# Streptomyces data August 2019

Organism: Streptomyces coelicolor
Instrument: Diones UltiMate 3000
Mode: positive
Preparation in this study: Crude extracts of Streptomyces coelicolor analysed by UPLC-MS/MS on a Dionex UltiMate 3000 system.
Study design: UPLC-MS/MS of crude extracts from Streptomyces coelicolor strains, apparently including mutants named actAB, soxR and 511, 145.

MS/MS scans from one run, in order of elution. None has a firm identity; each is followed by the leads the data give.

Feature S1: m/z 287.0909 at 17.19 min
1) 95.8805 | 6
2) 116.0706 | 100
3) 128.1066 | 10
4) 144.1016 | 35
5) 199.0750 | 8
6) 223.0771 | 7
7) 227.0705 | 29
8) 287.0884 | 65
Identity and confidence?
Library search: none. Formula: undetermined. Losses from the precursor: C2H4O2 to 227.0705. Small ions: 116.0706 C5H10NO2+.

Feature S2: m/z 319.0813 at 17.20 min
1) 72.9112 | 3
2) 74.0383 | 2
3) 111.0077 | 6 C5H3O3+
4) 125.0600 | 4
5) 151.0385 | 100 C8H7O3+
6) 167.0332 | 34 C8H7O4+
7) 177.0183 | 3
8) 189.0543 | 7 C11H9O3+
9) 191.0690 | 22 C11H11O3+
10) 193.0493 | 5 C10H9O4+
11) 195.0289 | 12 C9H7O5+
12) 203.0697 | 5 C12H11O3+
13) 215.0702 | 3
14) 217.0500 | 19 C12H9O4+
15) 233.0799 | 73 C13H13O4+
16) 235.0594 | 16 C12H11O5+
17) 257.0816 | 5 C15H13O4+
18) 259.0588 | 56 C14H11O5+
19) 268.2129 | 3
20) 273.0744 | 4 C15H13O5+
21) 282.0467 | 4
22) 283.0593 | 21 C16H11O5+
23) 291.0530 | 15
24) 301.0686 | 39 C16H13O6+
25) 309.0638 | 30
Best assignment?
[M+H]+ of C16H14O7, probably SEK-4b, Cc1cc(O)cc2c1C(=O)CC(O)(Cc1cc(O)cc(=O)o1)O2. Estimated probability 0.78.
Structure candidates for C16H14O7 [M+H]+, most likely first: SEK-4b, Cc1cc(O)cc2c1C(=O)CC(O)(Cc1cc(O)cc(=O)o1)O2: 0.78; Cc1cc(O)cc2oc(CC(=O)CC(=O)CC(=O)O)cc(=O)c12: 0.04; something else: 0.18

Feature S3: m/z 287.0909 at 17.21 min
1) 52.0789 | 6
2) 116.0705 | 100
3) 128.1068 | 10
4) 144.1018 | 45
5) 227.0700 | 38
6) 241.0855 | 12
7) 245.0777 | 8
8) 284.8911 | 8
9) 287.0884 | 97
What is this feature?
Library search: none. Tentative formulas, best first: C11H16ClN4O3+, score 0.13. Losses from the precursor: CH2O2 to 241.0855, C2H4O2 to 227.0700. Small ions: 144.1018 C7H14NO2+, 116.0705 C5H10NO2+.

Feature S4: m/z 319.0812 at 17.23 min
1) 84.1020 | 3
2) 86.9082 | 3
3) 111.0076 | 6 C5H3O3+
4) 151.0386 | 100 C8H7O3+
5) 167.0335 | 38 C8H7O4+
6) 177.0181 | 5 C9H5O4+
7) 189.0542 | 11 C11H9O3+
8) 191.0702 | 18 C11H11O3+
9) 193.0496 | 6 C10H9O4+
10) 195.0293 | 17 C9H7O5+
11) 217.0495 | 20 C12H9O4+
12) 231.0654 | 6 C13H11O4+
13) 233.0803 | 69 C13H13O4+
14) 235.0595 | 14 C12H11O5+
15) 259.0586 | 45 C14H11O5+
16) 283.0598 | 21 C16H11O5+
17) 291.0549 | 18
18) 301.0697 | 44 C16H13O6+
19) 309.0642 | 25
Best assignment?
[M+H]+ of C16H14O7, probably SEK-4b, Cc1cc(O)cc2c1C(=O)CC(O)(Cc1cc(O)cc(=O)o1)O2. Estimated probability 0.79.
Structure candidates for C16H14O7 [M+H]+, most likely first: SEK-4b, Cc1cc(O)cc2c1C(=O)CC(O)(Cc1cc(O)cc(=O)o1)O2: 0.79; Cc1cc(O)cc2oc(CC(=O)CC(=O)CC(=O)O)cc(=O)c12: 0.04; something else: 0.17

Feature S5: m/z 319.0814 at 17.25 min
1) 62.0138 | 2
2) 90.0363 | 3
3) 100.0031 | 3
4) 111.0079 | 5 C5H3O3+
5) 151.0385 | 100 C8H7O3+
6) 167.0333 | 31 C8H7O4+
7) 189.0543 | 5 C11H9O3+
8) 191.0694 | 26 C11H11O3+
9) 193.0500 | 3
10) 195.0288 | 12 C9H7O5+
11) 199.1564 | 3
12) 203.0704 | 4
13) 217.0485 | 23 C12H9O4+
14) 231.0651 | 6 C13H11O4+
15) 233.0799 | 75 C13H13O4+
16) 235.0596 | 6 C12H11O5+
17) 259.0593 | 51 C14H11O5+
18) 283.0596 | 13 C16H11O5+
19) 291.0536 | 18
20) 301.0696 | 46 C16H13O6+
21) 304.0776 | 4
22) 309.0626 | 27
What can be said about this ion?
[M+H]+ of C16H14O7, probably SEK-4b, Cc1cc(O)cc2c1C(=O)CC(O)(Cc1cc(O)cc(=O)o1)O2. Estimated probability 0.78.
Structure candidates for C16H14O7 [M+H]+, most likely first: SEK-4b, Cc1cc(O)cc2c1C(=O)CC(O)(Cc1cc(O)cc(=O)o1)O2: 0.78; Cc1cc(O)cc2oc(CC(=O)CC(=O)CC(=O)O)cc(=O)c12: 0.04; something else: 0.18

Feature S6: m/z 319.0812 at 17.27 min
1) 76.0856 | 3
2) 97.9913 | 3
3) 111.0078 | 4 C5H3O3+
4) 151.0385 | 100 C8H7O3+
5) 167.0336 | 40 C8H7O4+
6) 177.0168 | 4
7) 189.0538 | 7 C11H9O3+
8) 191.0698 | 22 C11H11O3+
9) 193.0494 | 4
10) 195.0288 | 14 C9H7O5+
11) 217.0491 | 27 C12H9O4+
12) 231.0627 | 10
13) 233.0797 | 77 C13H13O4+
14) 235.0609 | 17 C12H11O5+
15) 259.0592 | 49 C14H11O5+
16) 273.0771 | 4
17) 283.0593 | 25 C16H11O5+
18) 291.0535 | 16
19) 301.0695 | 44 C16H13O6+
20) 309.0624 | 23
Which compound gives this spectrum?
[M+H]+ of C16H14O7, probably SEK-4b, Cc1cc(O)cc2c1C(=O)CC(O)(Cc1cc(O)cc(=O)o1)O2. Estimated probability 0.79.
Structure candidates for C16H14O7 [M+H]+, most likely first: SEK-4b, Cc1cc(O)cc2c1C(=O)CC(O)(Cc1cc(O)cc(=O)o1)O2: 0.79; Cc1cc(O)cc2oc(CC(=O)CC(=O)CC(=O)O)cc(=O)c12: 0.04; something else: 0.17

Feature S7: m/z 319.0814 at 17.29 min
1) 53.9565 | 2
2) 80.8755 | 3
3) 83.9918 | 3
4) 111.0077 | 5 C5H3O3+
5) 151.0386 | 100 C8H7O3+
6) 167.0335 | 26 C8H7O4+
7) 189.0537 | 4 C11H9O3+
8) 191.0697 | 22 C11H11O3+
9) 193.0501 | 6 C10H9O4+
10) 195.0287 | 13 C9H7O5+
11) 217.0481 | 24 C12H9O4+
12) 217.0846 | 3
13) 233.0802 | 73 C13H13O4+
14) 235.0595 | 12 C12H11O5+
15) 239.0692 | 4
16) 259.0588 | 56 C14H11O5+
17) 283.0597 | 19 C16H11O5+
18) 291.0534 | 16
19) 301.0698 | 43 C16H13O6+
20) 309.0638 | 19
Best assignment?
[M+H]+ of C16H14O7, probably SEK-4b, Cc1cc(O)cc2c1C(=O)CC(O)(Cc1cc(O)cc(=O)o1)O2. Estimated probability 0.79.
Structure candidates for C16H14O7 [M+H]+, most likely first: SEK-4b, Cc1cc(O)cc2c1C(=O)CC(O)(Cc1cc(O)cc(=O)o1)O2: 0.79; Cc1cc(O)cc2oc(CC(=O)CC(=O)CC(=O)O)cc(=O)c12: 0.04; something else: 0.17

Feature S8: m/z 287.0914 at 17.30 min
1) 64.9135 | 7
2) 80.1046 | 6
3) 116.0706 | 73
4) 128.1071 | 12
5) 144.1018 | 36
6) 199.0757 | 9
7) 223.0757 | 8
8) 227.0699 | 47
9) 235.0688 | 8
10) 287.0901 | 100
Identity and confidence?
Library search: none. Formula: undetermined. Losses from the precursor: C2H4O2 to 227.0699, CH2O2 + H2O to 223.0757. Small ions: 144.1018 C7H14NO2+, 128.1071 C7H14NO+, 116.0706 C5H10NO2+.
